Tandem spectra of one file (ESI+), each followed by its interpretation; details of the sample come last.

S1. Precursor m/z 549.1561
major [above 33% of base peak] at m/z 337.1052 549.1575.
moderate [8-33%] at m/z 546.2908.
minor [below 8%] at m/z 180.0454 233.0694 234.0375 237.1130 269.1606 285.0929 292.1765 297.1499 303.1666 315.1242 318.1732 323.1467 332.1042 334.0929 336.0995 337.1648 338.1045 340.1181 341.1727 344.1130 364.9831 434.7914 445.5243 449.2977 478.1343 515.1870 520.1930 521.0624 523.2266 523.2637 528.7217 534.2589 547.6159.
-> Best ion formula, uncertain: C24H30NaO13+. This ion alone may not settle the call. Elutes at 172 s.

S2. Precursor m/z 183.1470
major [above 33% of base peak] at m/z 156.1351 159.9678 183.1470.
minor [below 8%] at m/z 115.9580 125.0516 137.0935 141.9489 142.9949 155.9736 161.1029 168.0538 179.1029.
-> Composition C10H19N2O+; not identified further. This scan alone may not settle the call. Some main peaks are unassigned, so the spectrum may be mixed. Elutes at 178 s.

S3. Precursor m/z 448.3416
major [above 33% of base peak] at m/z 430.3330 [C27H44NO3+].
moderate [8-33%] at m/z 431.3370 448.3429 [precursor].
minor [below 8%] at m/z 280.1602 428.3128.
-> Best ion formula, uncertain: C27H46NO4+. Elutes at 180 s.

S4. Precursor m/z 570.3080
major [above 33% of base peak] at m/z 510.2903 [C27H44NO6S+] 570.3109 [precursor].
moderate [8-33%] at m/z 353.1790 [C19H29O4S+] 365.1321 394.3129 413.3186 436.5217 492.2893 493.2820 552.2948 [C29H46NO7S+].
minor [below 8%] at m/z 147.1070 180.0961 208.0278 [C6H10NO5S+] 233.1064 238.0566 [C7H12NO8+] 250.0239 255.2043 263.8815 278.1166 [C18H16NO2+] 316.0616 333.1411 337.1066 [C17H21O5S+] 378.1234 [C15H24NO8S+] 394.2672 395.2921 406.0941 411.1508 412.3131 423.6945 428.2136 430.3312 454.3339 [C26H48NO3S+] 493.1227 511.2841 512.2849 568.1671.
-> Ion C29H48NO8S+, likely [M+H]+ of C29H47NO8S; structure open. This scan alone may not settle the call. Elutes at 184 s.

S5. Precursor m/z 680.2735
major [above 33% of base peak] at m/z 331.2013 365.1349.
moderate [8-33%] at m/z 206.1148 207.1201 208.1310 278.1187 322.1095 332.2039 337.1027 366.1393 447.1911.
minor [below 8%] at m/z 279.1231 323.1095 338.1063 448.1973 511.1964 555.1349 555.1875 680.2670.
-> Ranked ion formulas (unconfirmed): C29H46NO17+ (score 0.08, explains 100%). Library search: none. Elutes at 187 s.

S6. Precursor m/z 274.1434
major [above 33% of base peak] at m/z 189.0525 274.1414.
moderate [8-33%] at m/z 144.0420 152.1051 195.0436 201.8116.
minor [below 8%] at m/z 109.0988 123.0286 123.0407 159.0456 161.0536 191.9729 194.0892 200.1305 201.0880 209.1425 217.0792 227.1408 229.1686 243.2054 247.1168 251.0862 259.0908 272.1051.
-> Best ion formula, uncertain: C16H20NO3+. This scan alone may not settle the call. Elutes at 192 s.

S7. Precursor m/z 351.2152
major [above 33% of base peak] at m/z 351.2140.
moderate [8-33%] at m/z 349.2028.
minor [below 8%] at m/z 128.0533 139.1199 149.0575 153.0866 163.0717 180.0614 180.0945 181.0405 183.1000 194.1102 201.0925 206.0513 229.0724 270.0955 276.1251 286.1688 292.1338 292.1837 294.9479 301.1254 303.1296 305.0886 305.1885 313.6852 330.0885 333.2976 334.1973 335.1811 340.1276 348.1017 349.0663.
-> Best ion formula, uncertain: C18H32NaO5+. This scan alone may not settle the call. Elutes at 193 s.

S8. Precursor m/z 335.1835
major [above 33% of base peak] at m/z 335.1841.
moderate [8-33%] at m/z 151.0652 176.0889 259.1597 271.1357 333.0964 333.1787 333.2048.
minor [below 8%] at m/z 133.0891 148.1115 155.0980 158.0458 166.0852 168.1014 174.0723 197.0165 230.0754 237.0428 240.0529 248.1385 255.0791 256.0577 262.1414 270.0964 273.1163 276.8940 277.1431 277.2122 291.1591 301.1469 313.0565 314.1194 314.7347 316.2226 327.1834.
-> Best ion formula, uncertain: C17H28NaO5+. This ion alone may not settle the call. Elutes at 194 s.

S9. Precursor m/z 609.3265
major [above 33% of base peak] at m/z 180.0995 303.1695 [C17H23N2O3+] 484.2412.
moderate [8-33%] at m/z 301.1518 304.1729 482.2296 485.2545 609.3287 [precursor].
minor [below 8%] at m/z 120.0770 [C3H10N3O2+] 124.0729 164.0668 [C4H10N3O4+] 181.1017 182.0757 [C4H12N3O5+] 261.1140 [C16H13N4+] 287.1179 [C19H15N2O+] 305.1758 347.1555 375.0608 464.0928 472.2410 598.8572 607.1955.
-> Ion C33H45N4O7+, likely [M+H]+ of C33H44N4O7; structure open. This scan alone may not settle the call. Elutes at 195 s.
Chance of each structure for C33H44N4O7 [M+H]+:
  CCC1=C(C)C(Cc2[nH]c(Cc3[nH]c(CC4NC(=O)C(C)=C4CCO)c(C)c3CCC(=O)O)c(CCC(=O)O)c2C)NC1=O (22%)
  CC=C1C(=O)NC(Cc2[nH]c(Cc3[nH]c(=CC4NC(=O)C(C)C4CC)c(=CO)c3CCC(=O)O)c(CCC(=O)O)c2C)C1C (3%)
  CCC1C(=O)NC(Cc2[nH]c(Cc3[nH]c(C=C4NC(=O)C(C)C4CC)c(C)c3CCC(=O)O)c(CCC(=O)O)c2C)C1=CO (3%)
  none of these (72%)

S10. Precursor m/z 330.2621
major [above 33% of base peak] at m/z 149.0579 [C9H9O2+] 158.1511.
moderate [8-33%] at m/z 107.0861 [C8H11+] 124.0724 268.1369 294.2361 322.1714 330.2638 [precursor].
minor [below 8%] at m/z 143.1004 144.1344 146.0573 150.0589 153.1190 156.1617 186.1096 188.1270 [C9H18NO3+] 195.0966 202.1439 [C10H20NO3+] 212.0584 218.0453 220.0705 250.2174 [C16H28NO+] 279.2202 285.0724 295.2380 300.1399 310.2451 312.2339 313.2573 321.0464 326.0771.
-> Best ion formula, uncertain: C18H36NO4+. This scan alone may not settle the call. Elutes at 196 s.

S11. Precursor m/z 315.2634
major [above 33% of base peak] at m/z 149.0579 [C9H9O2+] 212.1991 [C13H26NO+].
moderate [8-33%] at m/z 105.0287 [C2H5N2O3+] 150.0603 213.2050.
minor [below 8%] at m/z 165.0502 165.1210 [C6H17N2O3+] 234.1183 255.1778 257.1377 271.1415 299.1377.
-> Composition C17H35N2O3+; not identified further. This scan alone may not settle the call. Elutes at 197 s.
Chance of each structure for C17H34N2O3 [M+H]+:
  2-[3-(decanoylamino)propyl-dimethylazaniumyl]acetate, CCCCCCCCCC(=O)NCCC[N+](C)(C)CC(=O)[O-] (48%)
  none of these (52%)

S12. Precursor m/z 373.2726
major [above 33% of base peak] at m/z 355.2622 [C24H35O2+] 356.2620.
moderate [8-33%] at m/z 337.2456 373.2726 [precursor].
minor [below 8%] at m/z 119.0755 130.0250 149.0582 [C9H9O2+] 153.0871 155.0943 161.1286 169.0908 173.1330 [C13H17+] 185.1432 187.1493 [C14H19+] 193.0862 [C11H13O3+] 195.0609 202.0962 207.1506 209.1291 213.1224 215.0240 237.0564 238.1404 246.1613 288.7495 300.1992 313.1418 318.9943 326.1956 346.6832 348.0151 354.9953 355.2216 358.0124 368.1845 369.0114.
-> Ion C24H37O3+, likely [M+H]+ of C24H36O3; structure open. Class: Steroids and steroid derivatives. Elutes at 198 s.

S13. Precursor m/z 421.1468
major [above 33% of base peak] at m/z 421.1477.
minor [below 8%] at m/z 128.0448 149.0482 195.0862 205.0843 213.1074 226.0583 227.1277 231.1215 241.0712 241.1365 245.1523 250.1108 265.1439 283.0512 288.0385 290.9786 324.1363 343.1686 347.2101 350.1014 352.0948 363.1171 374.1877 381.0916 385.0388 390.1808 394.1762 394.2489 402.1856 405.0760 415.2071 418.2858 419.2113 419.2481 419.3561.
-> Composition C19H26NaO9+; not identified further. This ion alone may not settle the call. Elutes at 198 s.

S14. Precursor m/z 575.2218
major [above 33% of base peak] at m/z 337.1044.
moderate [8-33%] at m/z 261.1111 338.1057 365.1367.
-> Best ion formula, uncertain: C31H36NaO9+. Elutes at 199 s.

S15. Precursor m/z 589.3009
major [above 33% of base peak] at m/z 464.2171 465.2254 [C28H33O6+] 589.3028 [precursor].
moderate [8-33%] at m/z 343.1635 [C19H23N2O4+] 346.1815 [C23H24NO2+] 348.2085 421.2363 466.2281 [C26H32N3O5+].
minor [below 8%] at m/z 83.0483 [C5H7O+] 207.0963 [C7H15N2O5+] 224.0778 253.1249 261.1111 290.1750 [C17H24NO3+] 303.1563 331.1692 [C23H23O2+] 337.1027 [C20H17O5+] 347.1880 348.1676 [C21H22N3O2+] 349.1996 350.1944 [C19H28NO5+] 387.2059 393.2095 445.2174 447.2119 [C28H31O5+] 456.1632 463.2032 [C30H27N2O3+] 464.2802 467.2363 [C28H35O6+] 467.6539 493.0613 536.0361 545.9570 555.7134 572.2887 587.2871.
-> Best ion formula, uncertain: C33H41N4O6+. Class: Tetrapyrroles and derivatives. Elutes at 201 s.
Chance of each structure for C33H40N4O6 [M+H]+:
  C=CC1=C(C)C(CC2=NC(=Cc3[nH]c(CC4NC(=O)C(C)=C4CC)c(C)c3CCC(=O)O)C(CCC(=O)O)=C2C)NC1=O (38%)
  none of these (62%)

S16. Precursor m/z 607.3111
major [above 33% of base peak] at m/z 166.0847 [C9H12NO2+] 291.1668 366.1392 387.2022 607.3164 [precursor].
moderate [8-33%] at m/z 148.0722 167.0856 180.0980 [C5H14N3O4+] 261.1021 [C17H13N2O+] 273.1652 [C21H21+] 274.1614 [C13H24NO5+] 292.1574 303.1687 [C17H23N2O3+] 305.1493 337.1094 [C14H17N4O6+] 358.1419 365.1377 [C22H21O5+] 367.1310 [C20H19N2O5+] 367.2038 369.1894 482.2303 605.3511.
minor [below 8%] at m/z 149.0737 184.0395 [C11H6NO2+] 262.1111 297.1580 [C18H21N2O2+] 318.1717 332.3751 395.2251 450.1730 484.2400 [C26H34N3O6+] 487.7890 511.1751 548.1317 557.5459 605.2396.
-> Best ion formula, uncertain: C33H43N4O7+. This scan alone may not settle the call. Elutes at 203 s.

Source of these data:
Source: Homo sapiens
MS platform: maXis
Material: feces
Clinical group: healthy
Study: DrugMetabolism
Accession: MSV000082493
